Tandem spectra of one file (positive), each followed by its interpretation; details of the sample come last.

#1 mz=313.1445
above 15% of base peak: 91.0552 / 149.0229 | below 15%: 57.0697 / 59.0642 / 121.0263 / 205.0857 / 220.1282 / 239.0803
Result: Assigned ions: 205.0857 C12H13O3+, 149.0229 C8H5O3+. Likely Benzyl butyl phthalate, CCCCOC(=O)c1ccccc1C(=O)OCc1ccccc1 or a close isomer (C19H20O4, [M+H]+). Likely class: Benzene and substituted derivatives. Eluted at 2.4 min.
Possible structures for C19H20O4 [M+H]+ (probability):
Benzyl butyl phthalate, CCCCOC(=O)c1ccccc1C(=O)OCc1ccccc1: 45%
something else: 55%

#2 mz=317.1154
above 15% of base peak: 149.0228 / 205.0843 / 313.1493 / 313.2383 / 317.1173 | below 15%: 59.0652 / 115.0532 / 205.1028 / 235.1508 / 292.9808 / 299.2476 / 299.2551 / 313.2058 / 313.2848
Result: Likely Dibutyl phthalate, CCCCOC(=O)c1ccccc1C(=O)OCCCC or a close isomer (C16H22O4, [M+K]+). This scan alone may not settle the call. Eluted at 2.4 min.
Possible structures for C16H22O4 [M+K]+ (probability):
Dibutyl phthalate, CCCCOC(=O)c1ccccc1C(=O)OCCCC: 80%
something else: 20%

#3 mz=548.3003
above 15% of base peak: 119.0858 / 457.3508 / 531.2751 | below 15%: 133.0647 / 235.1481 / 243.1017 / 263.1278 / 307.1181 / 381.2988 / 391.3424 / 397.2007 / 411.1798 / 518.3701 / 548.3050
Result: Mass differences fit NH3 to 531.2751. Assigned ions: 531.2751 C33H39O6+, 397.2007 C24H29O5+, 119.0858 C9H11+. Likely formula C33H38O6 ([M+NH4]+, ion C33H42NO6+). Eluted at 2.5 min.

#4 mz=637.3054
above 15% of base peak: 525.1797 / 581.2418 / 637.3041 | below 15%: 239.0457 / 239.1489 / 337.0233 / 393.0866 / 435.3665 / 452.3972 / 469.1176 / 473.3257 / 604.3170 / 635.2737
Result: Mass differences fit C4H8 to 581.2418. Best ion formula, uncertain: C33H51O8P2+. Another ion of the same compound would help confirm this. Eluted at 2.5 min.

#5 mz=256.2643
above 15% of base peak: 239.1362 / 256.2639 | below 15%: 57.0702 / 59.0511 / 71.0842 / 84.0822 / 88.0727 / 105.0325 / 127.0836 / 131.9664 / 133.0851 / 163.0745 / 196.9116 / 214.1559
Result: Best ion formula, uncertain: C16H34NO+. This spectrum alone may not be enough to confirm it. Eluted at 2.5 min.

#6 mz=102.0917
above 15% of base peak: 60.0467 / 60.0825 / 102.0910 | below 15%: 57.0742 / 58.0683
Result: Best ion formula, uncertain: C5H12NO+. Much of the strong signal is not assigned to this ion. Eluted at 2.5 min.

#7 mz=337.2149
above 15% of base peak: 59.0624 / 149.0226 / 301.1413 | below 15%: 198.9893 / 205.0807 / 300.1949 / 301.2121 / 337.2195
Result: Likely metal adduct ion. Eluted at 2.5 min.

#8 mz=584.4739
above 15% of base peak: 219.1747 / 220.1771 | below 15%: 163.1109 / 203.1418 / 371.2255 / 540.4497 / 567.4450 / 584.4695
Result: Likely formula C30H62O9 ([M+NH4]+, ion C30H66NO9+). This scan alone may not settle the call. Eluted at 2.5 min.
Possible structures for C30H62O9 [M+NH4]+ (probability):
CCCCCCCCCCCCCCOCCOCCOCCOCCOCCOCCOCCOCCO: 31%
CCCCCCCCCCCCC(C)OCCOCCOCCOCCOCCOCCOCCOCCO (in silico): 3%
something else: 66%

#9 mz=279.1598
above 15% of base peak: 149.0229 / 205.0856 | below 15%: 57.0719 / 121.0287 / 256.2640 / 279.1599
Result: Assigned ions: 205.0856 C12H13O3+, 149.0229 C8H5O3+, 121.0287 C7H5O2+. Tentatively Dibutyl phthalate, CCCCOC(=O)c1ccccc1C(=O)OCCCC or a related isomer (C16H22O4, [M+H]+). Likely class: Benzene and substituted derivatives. Eluted at 2.5 min.
Possible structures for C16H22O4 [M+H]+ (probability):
Dibutyl phthalate, CCCCOC(=O)c1ccccc1C(=O)OCCCC: 41%
Butyl isobutyl phthalate, CCCCOC(=O)c1ccccc1C(=O)OCC(C)C: 10%
Octyl hydrogen phthalate, CCCCCCCCOC(=O)c1ccccc1C(=O)O: 9%
Diisobutyl phthalate, CC(C)COC(=O)c1ccccc1C(=O)OCC(C)C: 5%
something else: 35%

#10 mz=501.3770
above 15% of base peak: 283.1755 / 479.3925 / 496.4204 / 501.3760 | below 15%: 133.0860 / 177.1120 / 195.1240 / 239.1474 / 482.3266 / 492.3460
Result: Best ion formula, uncertain: C26H54NaO7+. Eluted at 2.5 min.

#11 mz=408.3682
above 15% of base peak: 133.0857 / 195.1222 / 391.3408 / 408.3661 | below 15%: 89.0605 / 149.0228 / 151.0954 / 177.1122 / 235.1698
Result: Mass differences fit NH3 to 391.3408. Fragment formulas: 391.3408 C22H47O5+, 195.1222 C8H19O5+. Tentatively 2-[2-[2-(2-tetradecoxyethoxy)ethoxy]ethoxy]ethanol, CCCCCCCCCCCCCCOCCOCCOCCOCCO or a related isomer (C22H46O5, [M+NH4]+). Eluted at 2.5 min.
Possible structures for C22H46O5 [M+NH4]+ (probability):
2-[2-[2-(2-tetradecoxyethoxy)ethoxy]ethoxy]ethanol, CCCCCCCCCCCCCCOCCOCCOCCOCCO: 51%
something else: 49%

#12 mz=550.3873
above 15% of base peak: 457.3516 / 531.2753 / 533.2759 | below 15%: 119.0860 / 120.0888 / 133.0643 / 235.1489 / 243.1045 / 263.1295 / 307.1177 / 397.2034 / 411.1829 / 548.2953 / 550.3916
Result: Best ion formula, uncertain: C28H57NO7P+. Much of the strong signal is not assigned to this ion. Eluted at 2.5 min.

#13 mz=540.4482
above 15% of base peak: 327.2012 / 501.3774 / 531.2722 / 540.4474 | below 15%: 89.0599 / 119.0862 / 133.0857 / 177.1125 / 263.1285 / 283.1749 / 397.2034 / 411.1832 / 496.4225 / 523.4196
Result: Mass differences fit NH3 to 523.4196. Peaks explained: 523.4196 C28H59O8+, 327.2012 C14H31O8+, 283.1749 C12H27O7+, 119.0862 C9H11+. Likely formula C28H58O8 ([M+NH4]+, ion C28H62NO8+). Eluted at 2.5 min.
Possible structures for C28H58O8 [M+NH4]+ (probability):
CCCCCCCCCCCCCCOCCOCCOCCOCCOCCOCCOCCO: 44%
something else: 56%

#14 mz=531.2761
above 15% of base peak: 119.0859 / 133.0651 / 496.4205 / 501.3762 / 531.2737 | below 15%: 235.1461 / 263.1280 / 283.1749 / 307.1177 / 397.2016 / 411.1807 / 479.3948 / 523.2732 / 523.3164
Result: Best ion formula, uncertain: C33H39O6+. Another ion of the same compound would help confirm this. Eluted at 2.5 min.

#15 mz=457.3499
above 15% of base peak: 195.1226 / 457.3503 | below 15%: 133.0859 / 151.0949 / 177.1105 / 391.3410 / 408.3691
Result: Best ion formula, uncertain: C24H50NaO6+. This scan alone may not settle the call. Eluted at 2.5 min.
Possible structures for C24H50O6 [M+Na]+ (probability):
CCCCCCCCCCCCCCOCCOCCOCCOCCOCCO: 31%
something else: 69%

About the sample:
Source: Mus musculus
Genotype: Abca1/Abcg1 double knockout, cone specific
Material: retinal tissue
Time: 1 year old
Project: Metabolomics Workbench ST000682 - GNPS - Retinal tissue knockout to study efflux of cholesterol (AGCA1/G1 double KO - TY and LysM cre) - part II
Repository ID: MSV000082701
